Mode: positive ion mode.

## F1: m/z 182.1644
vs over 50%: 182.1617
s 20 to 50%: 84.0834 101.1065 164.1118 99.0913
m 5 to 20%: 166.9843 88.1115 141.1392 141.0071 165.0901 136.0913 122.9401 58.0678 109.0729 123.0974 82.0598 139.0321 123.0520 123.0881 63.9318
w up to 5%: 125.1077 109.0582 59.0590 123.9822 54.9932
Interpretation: Tentative composition C10H20N3+. The call may need more than this one scan. Elutes at 8.8 min.

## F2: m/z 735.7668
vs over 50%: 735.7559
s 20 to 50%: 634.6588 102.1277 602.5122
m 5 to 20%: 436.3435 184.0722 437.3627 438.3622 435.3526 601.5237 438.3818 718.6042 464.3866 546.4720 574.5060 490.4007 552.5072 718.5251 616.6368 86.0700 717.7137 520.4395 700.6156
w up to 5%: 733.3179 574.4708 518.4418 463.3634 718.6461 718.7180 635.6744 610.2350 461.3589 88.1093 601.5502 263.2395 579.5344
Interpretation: Low-mass fragments fit 102.1277 C6H16N+, 86.0700 C3H8N3+. Elutes at 8.9 min.

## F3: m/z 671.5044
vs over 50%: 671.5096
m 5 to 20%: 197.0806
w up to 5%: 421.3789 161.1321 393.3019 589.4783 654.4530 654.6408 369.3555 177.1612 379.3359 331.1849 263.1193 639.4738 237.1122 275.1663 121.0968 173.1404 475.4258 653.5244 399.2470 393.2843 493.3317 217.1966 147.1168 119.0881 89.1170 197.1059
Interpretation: Low-mass fragments fit 161.1321 C12H17+, 121.0968 C4H13N2O2+. Elutes at 10.0 min.

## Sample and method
Source: Homo sapiens
Sample: clinical group: Diabetic; neuropathy: Neuropathy; method: reversed-phase LC-MS QTOF positive mode; material: plasma
Title: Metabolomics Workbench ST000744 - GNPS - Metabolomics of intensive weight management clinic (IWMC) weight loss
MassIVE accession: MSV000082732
